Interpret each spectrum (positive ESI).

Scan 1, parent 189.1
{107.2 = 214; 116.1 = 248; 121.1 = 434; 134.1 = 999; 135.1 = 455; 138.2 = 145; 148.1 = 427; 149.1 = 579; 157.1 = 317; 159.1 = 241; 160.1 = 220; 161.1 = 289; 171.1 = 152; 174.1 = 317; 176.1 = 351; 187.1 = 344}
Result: Composition C12H17N2+; not identified further. This scan alone may not settle the call. RT 526 s.

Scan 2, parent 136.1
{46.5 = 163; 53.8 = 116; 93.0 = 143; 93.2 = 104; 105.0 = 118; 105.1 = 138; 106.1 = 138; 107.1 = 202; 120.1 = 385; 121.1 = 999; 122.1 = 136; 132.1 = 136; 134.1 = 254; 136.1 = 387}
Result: Composition C9H14N+; not identified further. This scan alone may not settle the call. RT 539 s.

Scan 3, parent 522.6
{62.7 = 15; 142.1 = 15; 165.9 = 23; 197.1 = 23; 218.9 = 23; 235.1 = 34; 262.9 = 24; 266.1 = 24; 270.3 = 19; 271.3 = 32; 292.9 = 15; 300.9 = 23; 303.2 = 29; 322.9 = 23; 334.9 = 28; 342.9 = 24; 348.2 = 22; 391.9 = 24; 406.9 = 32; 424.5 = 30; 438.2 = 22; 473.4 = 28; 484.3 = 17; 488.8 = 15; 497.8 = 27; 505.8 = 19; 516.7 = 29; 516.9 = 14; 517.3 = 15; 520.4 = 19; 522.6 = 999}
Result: Ion formula probably C36H76N+. This scan alone may not settle the call. RT 539 s.

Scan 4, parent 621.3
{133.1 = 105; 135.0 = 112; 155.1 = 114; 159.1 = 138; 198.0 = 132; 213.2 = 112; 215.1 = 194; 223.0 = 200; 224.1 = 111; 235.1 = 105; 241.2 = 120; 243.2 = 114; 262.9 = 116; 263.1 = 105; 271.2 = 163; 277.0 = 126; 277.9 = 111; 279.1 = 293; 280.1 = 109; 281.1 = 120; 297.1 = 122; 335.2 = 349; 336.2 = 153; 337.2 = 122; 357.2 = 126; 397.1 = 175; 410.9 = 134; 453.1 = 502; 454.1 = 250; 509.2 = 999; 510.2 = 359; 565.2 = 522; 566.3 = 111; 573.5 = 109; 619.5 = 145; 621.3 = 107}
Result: Likely formula C33H50O7P2 ([M+H]+, ion C33H51O7P2+). This scan alone may not settle the call. (p = 0.90). RT 545 s.
Ranked candidates for C33H50O7P2 [M+H]+: CC(C)(C)c1ccc(OP2OCC3(CO2)COP(=O)(Oc2ccc(C(C)(C)C)cc2C(C)(C)C)OC3)c(C(C)(C)C)c1 (12%); none of these (88%)

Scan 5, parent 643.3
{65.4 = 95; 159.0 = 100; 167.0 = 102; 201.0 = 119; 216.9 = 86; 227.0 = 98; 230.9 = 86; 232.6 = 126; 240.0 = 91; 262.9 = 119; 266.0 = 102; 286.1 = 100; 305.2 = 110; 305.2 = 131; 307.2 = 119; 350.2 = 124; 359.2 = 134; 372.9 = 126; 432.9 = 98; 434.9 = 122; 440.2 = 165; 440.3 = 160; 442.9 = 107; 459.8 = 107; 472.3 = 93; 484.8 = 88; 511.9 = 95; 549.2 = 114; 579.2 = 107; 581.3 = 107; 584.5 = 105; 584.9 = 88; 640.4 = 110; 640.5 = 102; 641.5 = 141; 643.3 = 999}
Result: Composition C33H50NaO7P2+; not identified further. This ion alone may not settle the call. RT 546 s.

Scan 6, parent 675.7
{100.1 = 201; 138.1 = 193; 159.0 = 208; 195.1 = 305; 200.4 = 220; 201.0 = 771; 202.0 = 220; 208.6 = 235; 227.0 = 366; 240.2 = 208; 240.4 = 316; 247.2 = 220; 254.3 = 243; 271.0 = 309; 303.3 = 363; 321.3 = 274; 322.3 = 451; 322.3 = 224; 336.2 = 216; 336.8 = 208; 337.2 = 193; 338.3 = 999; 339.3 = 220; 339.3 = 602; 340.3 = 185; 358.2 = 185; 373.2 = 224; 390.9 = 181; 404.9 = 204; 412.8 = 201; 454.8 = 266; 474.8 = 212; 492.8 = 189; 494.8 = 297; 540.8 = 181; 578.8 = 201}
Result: Composition C44H87N2O2+; not identified further. This scan alone may not settle the call. RT 549 s.

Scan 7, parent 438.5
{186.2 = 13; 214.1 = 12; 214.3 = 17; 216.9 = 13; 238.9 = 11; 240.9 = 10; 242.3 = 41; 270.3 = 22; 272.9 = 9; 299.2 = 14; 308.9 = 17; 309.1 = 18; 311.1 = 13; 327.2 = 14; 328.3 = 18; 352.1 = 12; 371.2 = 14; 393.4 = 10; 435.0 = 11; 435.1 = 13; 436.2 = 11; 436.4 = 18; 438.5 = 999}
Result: Ion formula probably C30H64N+. This scan alone may not settle the call. RT 552 s.

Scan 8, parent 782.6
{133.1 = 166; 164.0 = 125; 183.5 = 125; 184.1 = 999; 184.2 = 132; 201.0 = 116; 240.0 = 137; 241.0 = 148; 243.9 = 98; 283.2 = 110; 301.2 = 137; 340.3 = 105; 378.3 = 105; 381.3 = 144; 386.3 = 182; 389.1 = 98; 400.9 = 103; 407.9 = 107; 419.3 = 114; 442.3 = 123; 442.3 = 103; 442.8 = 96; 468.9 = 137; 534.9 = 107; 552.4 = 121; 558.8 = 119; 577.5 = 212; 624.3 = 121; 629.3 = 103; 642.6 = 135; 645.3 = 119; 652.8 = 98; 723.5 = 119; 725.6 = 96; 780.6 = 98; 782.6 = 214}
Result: Ion formula probably C42H82NNaO8P+. This scan alone may not settle the call. (p = 0.85). RT 554 s.

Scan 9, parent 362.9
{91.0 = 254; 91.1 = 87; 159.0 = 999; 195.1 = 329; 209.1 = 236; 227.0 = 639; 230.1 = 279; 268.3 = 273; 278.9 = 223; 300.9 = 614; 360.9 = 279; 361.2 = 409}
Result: Reads as inorganic or metal-containing ion. This scan alone may not settle the call. (p = 0.76). RT 556 s.

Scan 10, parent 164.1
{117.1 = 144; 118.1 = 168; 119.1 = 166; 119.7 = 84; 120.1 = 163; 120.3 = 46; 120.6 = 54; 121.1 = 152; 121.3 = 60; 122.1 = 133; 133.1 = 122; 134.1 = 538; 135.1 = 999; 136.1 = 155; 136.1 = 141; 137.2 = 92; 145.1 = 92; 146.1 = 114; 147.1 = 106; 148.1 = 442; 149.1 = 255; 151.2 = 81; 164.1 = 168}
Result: Likely formula C11H17N ([M+H]+, ion C11H18N+). This scan alone may not settle the call. (p = 0.80). RT 556 s.

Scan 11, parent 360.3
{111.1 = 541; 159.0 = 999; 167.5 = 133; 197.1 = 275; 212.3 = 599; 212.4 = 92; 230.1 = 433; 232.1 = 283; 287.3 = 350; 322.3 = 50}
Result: Ion formula probably C22H43NNaO+. This ion alone may not settle the call. RT 556 s.

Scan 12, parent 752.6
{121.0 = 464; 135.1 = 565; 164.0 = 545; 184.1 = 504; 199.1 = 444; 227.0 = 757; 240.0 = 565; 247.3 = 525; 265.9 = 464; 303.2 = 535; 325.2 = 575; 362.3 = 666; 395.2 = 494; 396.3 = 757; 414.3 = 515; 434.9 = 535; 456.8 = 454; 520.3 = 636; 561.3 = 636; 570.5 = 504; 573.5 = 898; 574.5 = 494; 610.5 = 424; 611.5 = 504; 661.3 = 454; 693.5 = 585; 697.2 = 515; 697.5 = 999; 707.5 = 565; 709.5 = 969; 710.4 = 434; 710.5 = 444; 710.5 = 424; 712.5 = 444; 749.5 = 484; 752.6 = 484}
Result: Composition C43H79NO7P+; not identified further. This scan alone may not settle the call. RT 558 s.

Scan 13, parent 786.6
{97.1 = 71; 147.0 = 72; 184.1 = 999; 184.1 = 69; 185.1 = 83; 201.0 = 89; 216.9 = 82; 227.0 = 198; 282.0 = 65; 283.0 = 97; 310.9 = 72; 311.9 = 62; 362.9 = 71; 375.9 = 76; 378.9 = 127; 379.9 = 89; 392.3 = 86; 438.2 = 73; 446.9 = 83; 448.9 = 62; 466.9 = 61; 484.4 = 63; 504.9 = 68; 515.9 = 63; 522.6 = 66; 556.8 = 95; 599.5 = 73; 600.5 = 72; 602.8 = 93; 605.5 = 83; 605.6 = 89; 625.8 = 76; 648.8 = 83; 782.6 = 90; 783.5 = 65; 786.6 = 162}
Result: Composition C44H85NO8P+; not identified further. This scan alone may not settle the call. (p = 0.95). RT 559 s.

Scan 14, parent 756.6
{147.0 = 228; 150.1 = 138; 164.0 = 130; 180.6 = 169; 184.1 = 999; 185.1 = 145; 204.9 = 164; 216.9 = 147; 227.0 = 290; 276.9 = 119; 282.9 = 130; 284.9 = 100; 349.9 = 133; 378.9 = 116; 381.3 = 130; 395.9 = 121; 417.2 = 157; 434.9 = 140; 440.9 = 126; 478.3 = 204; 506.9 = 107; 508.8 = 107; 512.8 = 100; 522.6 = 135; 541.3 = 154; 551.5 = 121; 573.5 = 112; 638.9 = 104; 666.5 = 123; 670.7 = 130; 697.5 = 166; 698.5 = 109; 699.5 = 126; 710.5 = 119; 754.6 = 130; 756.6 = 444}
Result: Ion formula probably C42H79NO8P+. This scan alone may not settle the call. RT 560 s.

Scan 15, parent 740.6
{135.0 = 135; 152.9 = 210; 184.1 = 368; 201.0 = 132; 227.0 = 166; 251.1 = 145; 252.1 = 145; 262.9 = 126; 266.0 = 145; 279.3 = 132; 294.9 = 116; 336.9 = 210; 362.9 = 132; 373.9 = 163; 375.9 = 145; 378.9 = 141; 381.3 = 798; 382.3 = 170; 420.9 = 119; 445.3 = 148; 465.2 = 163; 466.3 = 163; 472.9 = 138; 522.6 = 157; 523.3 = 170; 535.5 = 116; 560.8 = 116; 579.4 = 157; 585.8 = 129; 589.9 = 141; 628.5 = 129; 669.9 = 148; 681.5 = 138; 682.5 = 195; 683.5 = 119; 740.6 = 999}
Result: Ion formula probably C42H79NO7P+. This scan alone may not settle the call. RT 565 s.

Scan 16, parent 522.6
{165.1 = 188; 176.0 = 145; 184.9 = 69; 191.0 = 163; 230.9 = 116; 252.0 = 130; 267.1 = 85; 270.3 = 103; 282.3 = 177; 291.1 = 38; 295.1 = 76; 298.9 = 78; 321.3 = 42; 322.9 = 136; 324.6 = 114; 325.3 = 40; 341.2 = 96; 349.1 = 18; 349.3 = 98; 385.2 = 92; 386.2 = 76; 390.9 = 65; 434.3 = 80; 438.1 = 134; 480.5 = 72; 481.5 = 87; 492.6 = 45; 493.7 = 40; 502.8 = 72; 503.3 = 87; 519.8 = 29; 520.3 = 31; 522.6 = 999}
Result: Ion formula probably C36H76N+. This scan alone may not settle the call. RT 573 s.

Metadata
Sample origin: Homo sapiens
Acquired on: maXis
Preparation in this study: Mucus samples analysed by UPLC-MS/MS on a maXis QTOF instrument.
Material: sinus mucus
Project: CF sinusitis samples
Tags: cystic fibrosis, sinusitis, sputum
Repository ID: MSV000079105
